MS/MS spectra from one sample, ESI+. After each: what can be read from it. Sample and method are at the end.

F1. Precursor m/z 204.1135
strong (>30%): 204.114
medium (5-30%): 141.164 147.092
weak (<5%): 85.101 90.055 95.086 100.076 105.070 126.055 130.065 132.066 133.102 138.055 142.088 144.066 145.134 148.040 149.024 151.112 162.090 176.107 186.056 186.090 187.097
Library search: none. Formula: undetermined. Small ions: 147.092 C9H11N2+, 133.102 C10H13+, 130.065 C9H8N+, 95.086 C7H11+, 85.101 C6H13+. tR 5.2 min.

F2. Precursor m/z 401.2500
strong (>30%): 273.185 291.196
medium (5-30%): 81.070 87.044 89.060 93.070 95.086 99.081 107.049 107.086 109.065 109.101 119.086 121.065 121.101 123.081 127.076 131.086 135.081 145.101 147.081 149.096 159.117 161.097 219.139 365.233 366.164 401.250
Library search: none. Formula: undetermined. Small ions: 159.117 C12H15+, 149.096 C10H13O+, 145.101 C11H13+, 135.081 C9H11O+, 131.086 C10H11+, 127.076 C7H11O2+, 123.081 C8H11O+, 121.101 C9H13+, 121.065 C8H9O+, 119.086 C9H11+, 109.101 C8H13+, 109.065 C7H9O+, 107.086 C8H11+, 107.049 C7H7O+, 99.081 C6H11O+, 95.086 C7H11+, 93.070 C7H9+, 89.060 C4H9O2+, 87.044 C4H7O2+, 81.070 C6H9+. tR 5.7 min.

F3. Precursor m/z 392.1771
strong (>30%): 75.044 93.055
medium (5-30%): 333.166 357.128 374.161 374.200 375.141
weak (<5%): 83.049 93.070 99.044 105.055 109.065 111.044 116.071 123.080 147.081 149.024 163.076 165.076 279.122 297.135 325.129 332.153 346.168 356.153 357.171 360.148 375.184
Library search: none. Ranked ion formulas (unconfirmed): C13H30NO12+ (62% of fragment height). If C13H30NO12+: peaks explained: 149.024 C8H5O3+, 109.065 C7H9O+, 105.055 C4H9O3+, 93.070 C7H9+, 93.055 C3H9O3+, 75.044 C3H7O2+. tR 5.2 min.

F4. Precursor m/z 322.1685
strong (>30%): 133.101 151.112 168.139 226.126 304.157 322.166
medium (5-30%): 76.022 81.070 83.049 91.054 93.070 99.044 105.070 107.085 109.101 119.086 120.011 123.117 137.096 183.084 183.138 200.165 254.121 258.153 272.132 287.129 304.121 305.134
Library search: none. Ranked ion formulas (unconfirmed): C14H28NO5S+ (89% of fragment height); C17H25ClN3O+ (65% of fragment height). Top candidate: [M+H]+ of C14H27NO5S. If C14H28NO5S+: peaks explained: 304.157 C14H26NO4S+, 272.132 C13H22NO3S+, 258.153 C13H24NO2S+, 254.121 C13H20NO2S+, 226.126 C12H20NOS+, 200.165 C11H22NO2+, 183.138 C11H19O2+, 168.139 C10H18NO+, 151.112 C10H15O+, 137.096 C9H13O+, 133.101 C10H13+, 123.117 C9H15+, 120.011 C3H6NO2S+, 119.086 C9H11+, 109.101 C8H13+, 107.085 C8H11+, 105.070 C8H9+, 99.044 C5H7O2+, 93.070 C7H9+, 91.054 C7H7+, 83.049 C5H7O+, 81.070 C6H9+, 76.022 C2H6NS+. Losses from the precursor: H2O to 304.157, CH2O2 + H2O to 258.153. tR 5.4 min.

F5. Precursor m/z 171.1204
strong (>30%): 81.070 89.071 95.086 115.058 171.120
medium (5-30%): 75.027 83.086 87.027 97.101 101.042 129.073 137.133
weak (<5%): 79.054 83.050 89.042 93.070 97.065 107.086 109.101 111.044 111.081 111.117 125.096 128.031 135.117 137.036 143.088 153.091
Ion C10H19S+, likely [M+H]+ of C10H18S; structure open. Confidence 0.75. tR 5.7 min.
Assigned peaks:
- 75.027 C3H7S+ (C7H12 lost)
- 81.070 C6H9+ (C4H10S lost)
- 83.086 C6H11+ (C4H8S lost)
- 87.027 C4H7S+ (C6H12 lost)
- 89.042 C4H9S+ (C6H10 lost)
- 95.086 C7H11+ (C3H8S lost)
- 97.101 C7H13+ (C3H6S lost)
- 101.042 C5H9S+ (C5H10 lost)
- 115.058 C6H11S+ (C4H8 lost)
- 129.073 C7H13S+ (C3H6 lost)
- 137.133 C10H17+ (H2S lost)
- 171.120 C10H19S+ precursor

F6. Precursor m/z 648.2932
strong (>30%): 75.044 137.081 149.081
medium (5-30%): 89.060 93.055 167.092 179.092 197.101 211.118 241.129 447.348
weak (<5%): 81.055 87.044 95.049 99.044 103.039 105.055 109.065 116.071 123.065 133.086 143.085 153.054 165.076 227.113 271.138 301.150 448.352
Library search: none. Ranked ion formulas (unconfirmed): C30H47N3NaO9S+ (100% of fragment height). Small ions: 167.092 C6H15O5+, 149.081 C6H13O4+, 137.081 C5H13O4+, 93.055 C3H9O3+, 89.060 C4H9O2+, 75.044 C3H7O2+. tR 5.6 min.

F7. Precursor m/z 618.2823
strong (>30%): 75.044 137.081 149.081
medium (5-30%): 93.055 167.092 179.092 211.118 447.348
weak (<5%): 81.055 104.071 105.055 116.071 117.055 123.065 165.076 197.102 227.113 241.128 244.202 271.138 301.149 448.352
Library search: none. Formula: undetermined. Small ions: 167.092 C6H15O5+, 149.081 C6H13O4+, 137.081 C5H13O4+, 93.055 C3H9O3+, 75.044 C3H7O2+. tR 5.4 min.

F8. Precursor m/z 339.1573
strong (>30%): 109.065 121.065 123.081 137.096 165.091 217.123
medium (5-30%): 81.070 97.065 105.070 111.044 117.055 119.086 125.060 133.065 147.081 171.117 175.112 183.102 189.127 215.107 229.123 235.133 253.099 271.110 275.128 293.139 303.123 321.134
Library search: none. Ranked ion formulas (unconfirmed): C19H24NaO4+ (95% of fragment height). Small ions: 171.117 C13H15+, 165.091 C10H13O2+, 137.096 C9H13O+, 125.060 C7H9O2+, 123.081 C8H11O+, 121.065 C8H9O+, 119.086 C9H11+, 117.055 C5H9O3+, 111.044 C6H7O2+, 109.065 C7H9O+, 105.070 C8H9+, 97.065 C6H9O+, 81.070 C6H9+. tR 5.1 min.

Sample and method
Source given for the study: environmental samples
MS platform: Q Exactive
Preparation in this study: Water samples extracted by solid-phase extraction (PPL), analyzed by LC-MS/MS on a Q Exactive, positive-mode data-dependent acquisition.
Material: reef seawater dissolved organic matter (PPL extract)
Extract: solid-phase extraction (PPL)
Setting: coral reef, Moorea
Study: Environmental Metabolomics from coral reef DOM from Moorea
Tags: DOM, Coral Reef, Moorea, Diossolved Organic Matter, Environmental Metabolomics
